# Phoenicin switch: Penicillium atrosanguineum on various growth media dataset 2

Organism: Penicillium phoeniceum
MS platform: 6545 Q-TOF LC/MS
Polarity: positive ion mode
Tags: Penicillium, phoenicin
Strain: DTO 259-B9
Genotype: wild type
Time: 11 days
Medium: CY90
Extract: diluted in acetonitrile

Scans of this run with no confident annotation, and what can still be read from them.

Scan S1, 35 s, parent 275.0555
top, 70-100% | 173.060 [C11H9O2+]
high, 30-70% | 229.048 [C13H9O4+]
mid, 10-30% | 201.055 [C12H9O3+],105.033 [C7H5O+],145.065 [C10H9O+],74.024,129.071 [C10H9+],93.035 [C6H5O+]
low, 0-10% | 151.040 [C8H7O3+],115.056 [C9H7+],91.055 [C7H7+],42.033,116.070,145.085
Interpretation: C14H11O6+; most likely C14H10O6 as [M+H]+. No structure assigned.

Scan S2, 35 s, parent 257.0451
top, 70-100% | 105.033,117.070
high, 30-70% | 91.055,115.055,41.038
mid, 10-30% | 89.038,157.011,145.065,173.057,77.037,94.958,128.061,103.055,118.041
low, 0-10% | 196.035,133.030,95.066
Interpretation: Formula candidates: C14H9O5+ 0.85; C11H13O5S+ 0.12. Top candidate: [M+H]+ of C14H8O5. If C14H9O5+: fragments: 173.057 C11H9O2+, 157.011 C6H5O5+, 133.030 C8H5O2+, 105.033 C7H5O+, 89.038 C7H5+, 77.037 C6H5+.

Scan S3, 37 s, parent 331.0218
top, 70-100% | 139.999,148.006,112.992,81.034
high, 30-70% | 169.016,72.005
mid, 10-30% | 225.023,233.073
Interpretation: Ion formula probably C14H12KO7+. Another ion of the same compound would help confirm this. Much of the strong signal is not assigned to this ion.

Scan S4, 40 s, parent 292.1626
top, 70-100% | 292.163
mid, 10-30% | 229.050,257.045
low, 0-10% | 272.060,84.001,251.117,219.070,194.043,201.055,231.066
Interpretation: Ion formula C13H23N3NaO3+; adduct and structure open. Another ion of the same compound would help confirm this.

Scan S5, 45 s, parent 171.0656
top, 70-100% | 68.998 [C3HO2+],69.033 [C4H5O+]
high, 30-70% | 111.044 [C6H7O2+]
mid, 10-30% | 55.054 [C4H7+],41.038 [C3H5+],65.038 [C5H5+],43.018 [C2H3O+],56.965,80.002
low, 0-10% | 83.051,153.022,72.043,69.070 [C5H9+],143.016,111.007 [C5H3O3+]
Interpretation: C8H11O4+; most likely C8H10O4 as [M+H]+. No structure assigned.
Chance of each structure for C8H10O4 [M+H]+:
  0.06 [(1E,3E)-4-acetyloxybuta-1,3-dienyl] acetate, CC(=O)OC=CC=COC(C)=O
  0.05 4-acetyloxybut-2-ynyl acetate, CC(=O)OCC#CCOC(C)=O
  0.04 (5-methyl-2-methylidene-1,3-dioxol-4-yl)methyl acetate, C=C1OC(C)=C(COC(C)=O)O1
  0.04 (5-methylidene-2-oxooxan-4-yl) acetate, C=C1COC(=O)CC1OC(C)=O
  0.81 none of these

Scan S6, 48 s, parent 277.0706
top, 70-100% | 91.055 [C7H7+]
high, 30-70% | 65.038 [C5H5+],128.065,79.055 [C6H7+],129.069 [C10H9+],135.045 [C8H7O2+],127.054 [C10H7+],175.077,67.054 [C5H7+],43.019 [C2H3O+],119.087,72.081,107.049 [C7H7O+],121.030,191.034 [C10H7O4+]
mid, 10-30% | 157.064 [C11H9O+],174.069,132.058,105.069 [C8H9+],77.037 [C6H5+],103.056 [C8H7+],121.066 [C8H9O+]
Interpretation: Ion formula probably C14H13O6+.

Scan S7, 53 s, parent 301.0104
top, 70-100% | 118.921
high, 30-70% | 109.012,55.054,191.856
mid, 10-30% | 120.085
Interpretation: Ion formula probably C13H10KO6+. Another ion of the same compound would help confirm this. Much of the strong signal is not assigned to this ion.

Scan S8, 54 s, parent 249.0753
top, 70-100% | 151.040 [C8H7O3+]
high, 30-70% | 69.034 [C4H5O+],175.074 [C11H11O2+]
mid, 10-30% | 137.060 [C8H9O2+],123.045 [C7H7O2+],179.034 [C9H7O4+],119.086 [C9H11+],221.080 [C12H13O4+],43.018 [C2H3O+],41.038 [C3H5+],165.090 [C10H13O2+]
low, 0-10% | 161.060 [C10H9O2+],96.997,175.036,91.055 [C7H7+],176.080,57.033 [C3H5O+],68.995,95.049 [C6H7O+],147.078,144.997,151.074 [C9H11O2+]
Interpretation: Ion formula probably C13H13O5+.

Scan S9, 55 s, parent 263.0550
top, 70-100% | 151.040 [C8H7O3+],43.018 [C2H3O+]
high, 30-70% | 179.034 [C9H7O4+],85.029 [C4H5O2+]
mid, 10-30% | 123.044 [C7H7O2+],205.014
low, 0-10% | 95.049 [C6H7O+],193.051 [C10H9O4+],147.045 [C9H7O2+],167.036,221.044 [C11H9O5+]
Interpretation: C13H11O6+; most likely C13H10O6 as [M+H]+. No structure assigned.
Chance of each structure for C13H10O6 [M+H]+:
  0.24 CC1=CC(=O)C(=Cc2c(O)cc(C)oc2=O)C(=O)O1
  0.05 Erubescenschromone A, CC1=CC(=O)C2(COc3cc(O)c(O)cc3C2=O)O1
  0.71 none of these

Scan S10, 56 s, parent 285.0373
top, 70-100% | 285.038 [C13H10NaO6+ precursor],257.041 [C12H10NaO5+]
mid, 10-30% | 243.190,226.165,258.044,72.958
low, 0-10% | 172.058,225.158,199.988,125.098,275.015
Interpretation: C13H10NaO6+; most likely C13H10O6 as [M+Na]+. No structure assigned. Another ion of the same compound would help confirm this.

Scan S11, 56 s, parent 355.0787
top, 70-100% | 355.079 [C19H15O7+ precursor]
high, 30-70% | 337.068 [C19H13O6+]
mid, 10-30% | 298.044,297.037 [C16H9O6+]
low, 0-10% | 42.035,202.027
Interpretation: Ion formula probably C19H15O7+.

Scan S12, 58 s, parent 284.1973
top, 70-100% | 84.081 [C5H10N+]
mid, 10-30% | 86.096 [C5H12N+],113.107 [C6H13N2+],67.055 [C5H7+],141.104 [C7H13N2O+],69.071 [C5H9+],56.050 [C3H6N+]
low, 0-10% | 96.080 [C6H10N+],85.041 [C3H5N2O+],113.035 [C4H5N2O2+],43.018 [C2H3O+],152.145 [C10H18N+],44.049 [C2H6N+],98.974,112.076 [C6H10NO+]
Interpretation: Ion formula C14H26N3O3+; adduct and structure open. This scan alone may not settle the call.
Chance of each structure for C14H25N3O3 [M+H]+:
  0.12 CC(=O)NCCCCC1NC(=O)C(CC(C)C)NC1=O (in silico)
  0.88 none of these

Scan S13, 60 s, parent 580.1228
top, 70-100% | 330.043
mid, 10-30% | 302.049,284.037,302.065,312.032,306.179,274.053,284.054
low, 0-10% | 84.045 [C4H6NO+],305.011,129.067 [C5H9N2O2+],297.167,153.065 [C7H9N2O2+],275.038,286.053,303.030,83.060 [C4H7N2+],199.071 [C8H11N2O4+],256.043,298.072
Interpretation: Ion formula probably C24H26N3O12S+.

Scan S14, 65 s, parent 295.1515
top, 70-100% | 193.120
high, 30-70% | 295.152 [C14H24NaO5+ precursor],167.082
mid, 10-30% | 235.131,123.080 [C8H11O+]
low, 0-10% | 194.124,91.039 [C3H7O3+],98.919,141.094,152.070,125.060 [C7H9O2+]
Interpretation: Ion formula probably C14H24NaO5+. This spectrum alone may not be enough to confirm it.
Chance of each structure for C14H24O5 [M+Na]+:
  0.17 CC(=O)OC1CC(C(C)(C)O)C(OC(C)=O)CC1C
  0.03 CC(=O)OCC(C)C1OCC(OC(C)=O)C(C)C1C
  0.03 CCC1(C(C)C)OC(OC(C)=O)C(OC(C)=O)C1C
  0.77 none of these

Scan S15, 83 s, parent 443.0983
top, 70-100% | 287.054 [C15H11O6+]
high, 30-70% | 69.033 [C4H5O+],381.060 [C20H13O8+],235.060 [C12H11O5+],351.082 [C20H15O6+],313.032 [C16H9O7+]
mid, 10-30% | 371.077 [C19H15O8+],269.046 [C15H9O5+],315.047 [C16H11O7+],329.068 [C17H13O7+],311.054 [C17H11O6+],341.034,353.063 [C19H13O7+],285.039 [C15H9O6+],425.085 [C22H17O9+],111.043 [C6H7O2+],231.062 [C13H11O4+],365.064 [C20H13O7+],297.038 [C16H9O6+],259.056,257.045 [C14H9O5+],397.092 [C21H17O8+]
Interpretation: C22H19O10+; most likely C22H18O10 as [M+H]+. No structure assigned.

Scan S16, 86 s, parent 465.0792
top, 70-100% | 465.077 [C22H18NaO10+ precursor]
mid, 10-30% | 337.030,437.085 [C21H18NaO9+]
low, 0-10% | 151.038,363.012,438.082,447.081,393.045,447.263
Interpretation: Ion formula probably C22H18NaO10+. Another ion of the same compound would help confirm this.

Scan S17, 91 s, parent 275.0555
top, 70-100% | 91.055 [C7H7+],115.055 [C9H7+]
high, 30-70% | 117.071,128.062,77.039 [C6H5+],127.054 [C10H7+]
mid, 10-30% | 105.034 [C7H5O+],41.039 [C3H5+],123.045 [C7H7O2+],69.034 [C4H5O+],95.050 [C6H7O+],79.055 [C6H7+],145.065 [C10H9O+],68.998 [C3HO2+],173.060 [C11H9O2+],55.018 [C3H3O+],129.071 [C10H9+],131.050 [C9H7O+],67.018 [C4H3O+],67.054
low, 0-10% | 191.072 [C11H11O3+],103.055 [C8H7+]
Interpretation: Ion formula probably C14H11O6+.

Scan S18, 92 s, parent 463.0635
top, 70-100% | 463.064 [C22H16NaO10+ precursor]
high, 30-70% | 149.021
mid, 10-30% | 337.033,435.065 [C21H16NaO9+]
low, 0-10% | 405.022,363.013,389.065,95.065,228.040
Interpretation: C22H16NaO10+; most likely C22H16O10 as [M+Na]+. No structure assigned. Another ion of the same compound would help confirm this.

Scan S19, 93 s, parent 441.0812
top, 70-100% | 381.062 [C20H13O8+],371.073 [C19H15O8+],353.066 [C19H13O7+],341.029 [C17H9O8+]
high, 30-70% | 43.018 [C2H3O+],325.069 [C18H13O6+],311.058 [C17H11O6+],85.029 [C4H5O2+],365.025,329.065 [C17H13O7+],367.085,369.097 [C20H17O7+],191.034 [C10H7O4+],339.049 [C18H11O7+],313.069 [C17H13O6+]
mid, 10-30% | 357.065,287.055 [C15H11O6+],354.067,284.058,269.041 [C15H9O5+],301.070 [C16H13O6+],313.001
Interpretation: Ion formula probably C22H17O10+.

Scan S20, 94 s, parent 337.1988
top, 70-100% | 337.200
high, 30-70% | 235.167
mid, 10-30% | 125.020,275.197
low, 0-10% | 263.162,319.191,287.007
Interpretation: Formula candidates: C17H30NaO5+ 0.10.

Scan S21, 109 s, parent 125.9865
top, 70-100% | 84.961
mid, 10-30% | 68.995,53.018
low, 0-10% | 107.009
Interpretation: Likely inorganic or metal-containing ion. This scan alone may not settle the call.

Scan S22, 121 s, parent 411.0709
top, 70-100% | 205.049 [C11H9O4+],177.054 [C10H9O3+]
high, 30-70% | 253.086,179.087,121.064,309.075 [C18H13O5+],207.083,79.055 [C6H7+],165.069 [C13H9+],239.073,281.083 [C17H13O4+],105.069,209.057 [C14H9O2+],151.038 [C8H7O3+],77.039 [C6H5+],225.090,227.070 [C14H11O3+],266.061,105.033 [C7H5O+],263.070 [C17H11O3+]
mid, 10-30% | 235.071,269.052
Interpretation: C21H15O9+; most likely C21H14O9 as [M+H]+. No structure assigned. This scan alone may not settle the call.
